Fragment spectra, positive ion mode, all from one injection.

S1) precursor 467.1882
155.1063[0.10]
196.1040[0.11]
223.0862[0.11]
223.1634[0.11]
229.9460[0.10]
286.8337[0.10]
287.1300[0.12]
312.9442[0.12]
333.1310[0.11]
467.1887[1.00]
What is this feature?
Ion formula C21H32NaO10+; adduct and structure open. Another ion of the same compound would help confirm this. tR 202 s.

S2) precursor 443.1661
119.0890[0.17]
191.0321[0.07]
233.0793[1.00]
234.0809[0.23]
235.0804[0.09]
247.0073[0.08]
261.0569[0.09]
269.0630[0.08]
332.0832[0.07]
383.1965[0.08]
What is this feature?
Ion formula probably C22H28NaO8+. Confidence 0.82. tR 245 s.
Annotated peaks: m/z 269.0630 C10H14NaO7+; m/z 261.0569 C8H14NaO8+; m/z 235.0804 C9H15O7+; m/z 233.0793 C11H14NaO4+; m/z 191.0321 C8H8NaO4+

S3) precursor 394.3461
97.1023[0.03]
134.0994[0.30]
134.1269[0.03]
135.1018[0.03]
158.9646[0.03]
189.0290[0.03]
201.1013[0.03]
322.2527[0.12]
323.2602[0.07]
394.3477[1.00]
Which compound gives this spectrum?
Ion C28H44N+, likely [M+H]+ of C28H43N; structure open. tR 645 s.

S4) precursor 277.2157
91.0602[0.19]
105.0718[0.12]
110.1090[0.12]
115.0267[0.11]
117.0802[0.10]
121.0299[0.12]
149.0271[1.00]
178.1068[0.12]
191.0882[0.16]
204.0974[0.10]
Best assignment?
Ion formula probably C18H29O2+. Some main peaks are unassigned, so the spectrum may be mixed. tR 483 s.

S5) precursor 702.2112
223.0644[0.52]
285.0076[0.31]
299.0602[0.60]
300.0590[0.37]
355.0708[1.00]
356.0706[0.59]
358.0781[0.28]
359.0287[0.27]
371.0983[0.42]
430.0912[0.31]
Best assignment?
Likely siloxane background ion. This scan alone may not settle the call. Confidence 0.93. tR 614 s.

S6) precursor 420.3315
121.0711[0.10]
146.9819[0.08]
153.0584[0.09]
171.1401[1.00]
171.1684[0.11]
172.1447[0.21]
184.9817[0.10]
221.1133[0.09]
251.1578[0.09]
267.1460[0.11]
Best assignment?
No confident formula. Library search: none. tR 523 s.

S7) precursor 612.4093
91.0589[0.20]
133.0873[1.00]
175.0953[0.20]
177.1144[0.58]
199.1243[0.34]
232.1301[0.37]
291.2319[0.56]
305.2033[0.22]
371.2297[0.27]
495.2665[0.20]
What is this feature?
No confident formula. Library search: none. tR 428 s.

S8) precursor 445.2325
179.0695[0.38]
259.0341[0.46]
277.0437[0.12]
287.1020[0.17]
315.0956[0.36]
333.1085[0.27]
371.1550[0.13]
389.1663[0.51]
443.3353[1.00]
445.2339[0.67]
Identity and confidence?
Ion formula probably C20H39NaO7P+. Confidence 0.58. tR 476 s.
Annotated peaks: m/z 445.2339 precursor; m/z 333.1085 C12H23NaO7P+; m/z 315.0956 C12H21NaO6P+; m/z 287.1020 C11H21NaO5P+; m/z 277.0437 C8H15NaO7P+; m/z 259.0341 C8H13NaO6P+; m/z 179.0695 C10H11O3+
Candidates for C20H39O7P [M+Na]+, with the chance of each: dibutyl 2-dibutoxyphosphorylbutanedioate, CCCCOC(=O)CC(C(=O)OCCCC)P(=O)(OCCCC)OCCCC 0.38; not listed 0.62

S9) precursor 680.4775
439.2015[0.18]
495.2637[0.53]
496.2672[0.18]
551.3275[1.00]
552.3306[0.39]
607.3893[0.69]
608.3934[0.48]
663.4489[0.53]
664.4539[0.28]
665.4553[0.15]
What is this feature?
Likely Tris(2,4-di-tert-butylphenyl)phosphate, CC(C)(C)c1ccc(OP(=O)(Oc2ccc(C(C)(C)C)cc2C(C)(C)C)Oc2ccc(C(C)(C)C)cc2C(C)(C)C)c(C(C)(C)C)c1 (C42H63O4P, [M+NH4]+). Likely class: Organic phosphoric acids and derivatives. Confidence 0.73. tR 631 s.
Annotated peaks: m/z 665.4553 C41H64NO4P+•; m/z 607.3893 C38H56O4P+ (loss of C4H11N); m/z 551.3275 C34H48O4P+; m/z 495.2637 C30H40O4P+; m/z 439.2015 C26H32O4P+
Candidates for C42H63O4P [M+NH4]+, with the chance of each: Tris(2,4-di-tert-butylphenyl)phosphate, CC(C)(C)c1ccc(OP(=O)(Oc2ccc(C(C)(C)C)cc2C(C)(C)C)Oc2ccc(C(C)(C)C)cc2C(C)(C)C)c(C(C)(C)C)c1 0.73; not listed 0.27

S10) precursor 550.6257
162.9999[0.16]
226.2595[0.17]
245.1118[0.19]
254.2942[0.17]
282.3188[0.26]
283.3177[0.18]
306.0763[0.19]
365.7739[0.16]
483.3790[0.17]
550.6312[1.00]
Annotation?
Ion formula probably C38H80N+. This scan alone may not settle the call. Some main peaks are unassigned, so the spectrum may be mixed. tR 665 s.

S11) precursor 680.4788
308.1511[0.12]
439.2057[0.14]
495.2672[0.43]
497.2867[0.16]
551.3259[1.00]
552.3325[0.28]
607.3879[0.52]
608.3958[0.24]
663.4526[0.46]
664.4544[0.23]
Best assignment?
Likely Tris(2,4-di-tert-butylphenyl)phosphate, CC(C)(C)c1ccc(OP(=O)(Oc2ccc(C(C)(C)C)cc2C(C)(C)C)Oc2ccc(C(C)(C)C)cc2C(C)(C)C)c(C(C)(C)C)c1 (C42H63O4P, [M+NH4]+). Likely class: Organic phosphoric acids and derivatives. Confidence 0.77. tR 627 s.
Annotated peaks: m/z 663.4526 C42H64O4P+ (loss of NH3); m/z 608.3958 C38H57O4P+•; m/z 607.3879 C38H56O4P+ (loss of C4H11N); m/z 551.3259 C34H48O4P+; m/z 495.2672 C30H40O4P+; m/z 439.2057 C26H32O4P+
Candidates for C42H63O4P [M+NH4]+, with the chance of each: Tris(2,4-di-tert-butylphenyl)phosphate, CC(C)(C)c1ccc(OP(=O)(Oc2ccc(C(C)(C)C)cc2C(C)(C)C)Oc2ccc(C(C)(C)C)cc2C(C)(C)C)c(C(C)(C)C)c1 0.77; not listed 0.23

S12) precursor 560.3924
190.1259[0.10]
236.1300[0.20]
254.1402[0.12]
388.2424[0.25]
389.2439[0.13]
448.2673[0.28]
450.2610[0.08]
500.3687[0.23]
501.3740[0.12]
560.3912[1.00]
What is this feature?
Ion formula probably C31H55NNaO6+. This scan alone may not settle the call. tR 591 s.

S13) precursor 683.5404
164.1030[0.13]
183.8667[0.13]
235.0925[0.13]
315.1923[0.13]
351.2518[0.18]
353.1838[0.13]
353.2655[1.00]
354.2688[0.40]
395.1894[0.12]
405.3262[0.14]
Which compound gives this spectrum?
Ion formula probably C38H76NaO8+. This scan alone may not settle the call. Some main peaks are unassigned, so the spectrum may be mixed. tR 512 s.

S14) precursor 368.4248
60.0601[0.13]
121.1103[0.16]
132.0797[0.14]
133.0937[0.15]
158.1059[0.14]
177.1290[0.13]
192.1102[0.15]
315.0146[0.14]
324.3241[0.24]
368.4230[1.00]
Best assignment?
Ion formula probably C25H54N+. Some main peaks are unassigned, so the spectrum may be mixed. tR 774 s.

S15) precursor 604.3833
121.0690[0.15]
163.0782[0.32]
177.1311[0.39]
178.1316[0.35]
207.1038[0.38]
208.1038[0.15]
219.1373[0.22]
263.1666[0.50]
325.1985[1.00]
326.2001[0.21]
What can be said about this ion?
Ion formula probably C34H54NO8+. This scan alone may not settle the call. tR 475 s.

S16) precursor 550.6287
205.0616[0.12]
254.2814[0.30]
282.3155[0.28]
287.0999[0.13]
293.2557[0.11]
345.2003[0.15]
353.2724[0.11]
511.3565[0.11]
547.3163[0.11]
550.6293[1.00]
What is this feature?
Ion formula probably C38H80N+. Some main peaks are unassigned, so the spectrum may be mixed. tR 686 s.

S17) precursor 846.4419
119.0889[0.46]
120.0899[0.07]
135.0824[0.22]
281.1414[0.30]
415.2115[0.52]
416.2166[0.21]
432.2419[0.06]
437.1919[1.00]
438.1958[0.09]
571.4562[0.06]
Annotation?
Ion formula probably C48H64NO12+. Another ion of the same compound would help confirm this. Confidence 0.75. tR 372 s.
Annotated peaks: m/z 437.1919 C33H25O+; m/z 432.2419 C17H38NO11+; m/z 415.2115 C24H31O6+; m/z 281.1414 C18H19NO2+•

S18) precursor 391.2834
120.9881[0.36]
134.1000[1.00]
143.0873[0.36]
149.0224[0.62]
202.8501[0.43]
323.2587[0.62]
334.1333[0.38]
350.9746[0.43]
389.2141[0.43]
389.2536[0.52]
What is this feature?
No confident formula. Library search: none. tR 649 s.

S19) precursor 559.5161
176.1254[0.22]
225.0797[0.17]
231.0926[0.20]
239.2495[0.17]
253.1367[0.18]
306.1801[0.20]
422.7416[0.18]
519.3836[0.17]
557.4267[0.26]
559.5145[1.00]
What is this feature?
Ion formula probably C34H68N2NaO2+. Another ion of the same compound would help confirm this. Some main peaks are unassigned, so the spectrum may be mixed. tR 658 s.

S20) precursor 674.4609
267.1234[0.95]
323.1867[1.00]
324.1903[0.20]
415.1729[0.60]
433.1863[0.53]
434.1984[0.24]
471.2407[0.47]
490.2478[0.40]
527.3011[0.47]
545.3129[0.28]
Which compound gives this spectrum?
Ion formula C39H64NO8+; adduct and structure open. This scan alone may not settle the call. tR 517 s.

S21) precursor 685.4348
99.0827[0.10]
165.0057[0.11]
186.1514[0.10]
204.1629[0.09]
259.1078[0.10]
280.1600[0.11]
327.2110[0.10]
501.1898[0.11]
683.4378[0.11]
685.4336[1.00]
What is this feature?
Ion formula probably C42H63NaO4P+. Another ion of the same compound would help confirm this. tR 621 s.

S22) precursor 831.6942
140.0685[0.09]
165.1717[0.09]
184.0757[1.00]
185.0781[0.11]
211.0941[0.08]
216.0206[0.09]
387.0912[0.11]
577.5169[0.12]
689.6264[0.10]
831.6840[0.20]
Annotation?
Likely the lipid SM 42:1;O3 (C47H95N2O7P, [M+H]+). Confidence 0.75. tR 498 s.
Annotated peaks: m/z 184.0757 C12H10NO+

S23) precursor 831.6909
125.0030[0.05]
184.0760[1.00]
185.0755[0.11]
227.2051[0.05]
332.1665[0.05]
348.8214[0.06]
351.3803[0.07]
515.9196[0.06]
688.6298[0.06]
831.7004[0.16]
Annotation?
Ion formula probably C47H96N2O7P+. This scan alone may not settle the call. Confidence 0.58. tR 569 s.
Annotated peaks: m/z 831.7004 precursor; m/z 184.0760 C12H10NO+

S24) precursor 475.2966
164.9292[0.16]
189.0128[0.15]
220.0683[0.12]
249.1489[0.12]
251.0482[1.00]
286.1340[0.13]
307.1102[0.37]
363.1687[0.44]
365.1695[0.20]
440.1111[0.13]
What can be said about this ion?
Ion C28H44O4P+, likely [M+H]+ of C28H43O4P; structure open. tR 521 s.

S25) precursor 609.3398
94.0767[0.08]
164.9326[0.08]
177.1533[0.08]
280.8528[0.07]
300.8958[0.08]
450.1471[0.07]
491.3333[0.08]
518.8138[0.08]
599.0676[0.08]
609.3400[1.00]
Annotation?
Ion formula probably C34H50NaO8+. Another ion of the same compound would help confirm this. tR 504 s.

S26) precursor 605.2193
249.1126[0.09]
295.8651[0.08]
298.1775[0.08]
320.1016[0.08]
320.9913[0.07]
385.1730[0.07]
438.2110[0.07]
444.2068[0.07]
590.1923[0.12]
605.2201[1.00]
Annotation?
Ion formula C28H38NaO13+; adduct and structure open. Another ion of the same compound would help confirm this. tR 212 s.

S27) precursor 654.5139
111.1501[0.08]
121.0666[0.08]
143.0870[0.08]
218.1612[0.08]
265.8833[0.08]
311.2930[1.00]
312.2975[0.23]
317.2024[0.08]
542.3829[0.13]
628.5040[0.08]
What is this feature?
Ion C34H72NO10+, likely [M+NH4]+ of C34H68O10; structure open. Confidence 0.75. tR 579 s.
Annotated peaks: m/z 311.2930 C20H39O2+
Candidates for C34H68O10 [M+NH4]+, with the chance of each: CCCCCCCCCCCCCCCCCC(=O)OCCOCCOCCOCCOCCOCCOCCOCCO 0.38; CC(C)CCCCCCCCCCCCCCC(=O)OCCOCCOCCOCCOCCOCCOCCOCCO 0.03; not listed 0.59

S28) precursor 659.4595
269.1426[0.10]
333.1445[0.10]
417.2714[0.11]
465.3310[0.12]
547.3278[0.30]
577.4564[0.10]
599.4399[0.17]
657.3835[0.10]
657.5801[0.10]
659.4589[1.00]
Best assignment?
Ion formula probably C36H64N2NaO7+. The call may need more than this one scan. Confidence 0.50. tR 593 s.
Annotated peaks: m/z 659.4589 precursor; m/z 599.4399 C34H60N2NaO5+ (loss of C2H4O2); m/z 417.2714 C22H38N2NaO4+; m/z 269.1426 C17H19NO2+•

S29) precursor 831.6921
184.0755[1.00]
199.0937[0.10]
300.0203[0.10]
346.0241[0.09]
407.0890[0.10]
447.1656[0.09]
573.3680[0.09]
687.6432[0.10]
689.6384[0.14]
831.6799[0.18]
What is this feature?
Ion formula probably C47H96N2O7P+. tR 485 s.
Annotated peaks: m/z 184.0755 C12H10NO+

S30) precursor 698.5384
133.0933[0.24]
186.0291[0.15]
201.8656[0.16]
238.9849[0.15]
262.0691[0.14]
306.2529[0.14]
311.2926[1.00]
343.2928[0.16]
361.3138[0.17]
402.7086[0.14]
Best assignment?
Ion formula probably C36H76NO11+. This scan alone may not settle the call. tR 578 s.

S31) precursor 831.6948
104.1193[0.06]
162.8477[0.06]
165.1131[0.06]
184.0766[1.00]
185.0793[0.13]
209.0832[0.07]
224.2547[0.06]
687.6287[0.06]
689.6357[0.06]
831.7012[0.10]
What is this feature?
Likely the lipid SM 42:1;O3 (C47H95N2O7P, [M+H]+). Confidence 0.75. tR 537 s.
Annotated peaks: m/z 831.7012 precursor; m/z 184.0766 C12H10NO+; m/z 165.1131 C7H17O4+

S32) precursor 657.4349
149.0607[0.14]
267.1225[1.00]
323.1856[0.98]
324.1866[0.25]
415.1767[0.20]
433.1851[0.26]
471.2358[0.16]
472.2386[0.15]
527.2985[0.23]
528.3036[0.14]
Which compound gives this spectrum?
[M+H]+ of C39H60O8; best candidate, uncertain: CC(C)(C)c1cc(CCC(=O)OCC(CO)(CO)COC(=O)CCc2cc(C(C)(C)C)c(O)c(C(C)(C)C)c2)cc(C(C)(C)C)c1O. Likely class: Benzene and substituted derivatives. Confidence 0.62. tR 517 s.
Annotated peaks: m/z 527.2985 C31H43O7+; m/z 471.2358 C27H35O7+; m/z 433.1851 C23H29O8+; m/z 415.1767 C23H27O7+; m/z 323.1856 C18H27O5+; m/z 267.1225 C14H19O5+
Candidates for C39H60O8 [M+H]+, with the chance of each: CC(C)(C)c1cc(CCC(=O)OCC(CO)(CO)COC(=O)CCc2cc(C(C)(C)C)c(O)c(C(C)(C)C)c2)cc(C(C)(C)C)c1O 0.62; CC(C)(C)c1cc(CCC(=O)OCC(C)(COC(=O)CCc2cc(C(C)(C)C)c(O)c(C(C)(C)C)c2)C(O)O)cc(C(C)(C)C)c1O 0.07; not listed 0.31

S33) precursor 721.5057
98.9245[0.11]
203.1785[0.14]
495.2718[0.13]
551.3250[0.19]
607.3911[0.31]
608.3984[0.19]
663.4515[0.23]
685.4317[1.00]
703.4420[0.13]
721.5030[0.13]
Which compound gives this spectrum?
Ion formula probably C44H70N2O4P+. Another ion of the same compound would help confirm this. tR 629 s.

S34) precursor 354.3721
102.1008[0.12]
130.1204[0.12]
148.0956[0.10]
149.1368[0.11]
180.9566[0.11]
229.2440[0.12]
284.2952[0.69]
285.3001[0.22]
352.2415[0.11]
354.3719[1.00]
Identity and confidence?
Ion formula probably C23H48NO+. tR 622 s.

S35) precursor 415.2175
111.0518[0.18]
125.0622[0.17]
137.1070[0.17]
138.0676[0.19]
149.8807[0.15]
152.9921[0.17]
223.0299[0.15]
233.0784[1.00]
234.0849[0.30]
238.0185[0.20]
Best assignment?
Low-mass fragments fit 137.1070 C8H13N2+. No confident formula. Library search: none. tR 252 s.

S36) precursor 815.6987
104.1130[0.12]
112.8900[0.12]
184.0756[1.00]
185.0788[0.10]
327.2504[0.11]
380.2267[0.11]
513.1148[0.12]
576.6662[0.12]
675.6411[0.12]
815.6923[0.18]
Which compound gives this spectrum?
Likely the lipid SM 42:1;O2 (C47H95N2O6P, [M+H]+). Confidence 0.75. tR 494 s.
Annotated peaks: m/z 815.6923 precursor; m/z 184.0756 C12H10NO+

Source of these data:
Sample origin: Mus musculus
Acquired on: maXis
Preparation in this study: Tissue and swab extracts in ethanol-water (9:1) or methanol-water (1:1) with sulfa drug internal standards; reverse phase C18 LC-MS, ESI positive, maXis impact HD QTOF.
Run details: extract: ethanol-water (9:1); health: healthy; genotype: germ free; method: extraction ethanol-water (9:1); C18 positive ESI; sex: female
Dataset: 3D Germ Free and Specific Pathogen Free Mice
Tags: mouse
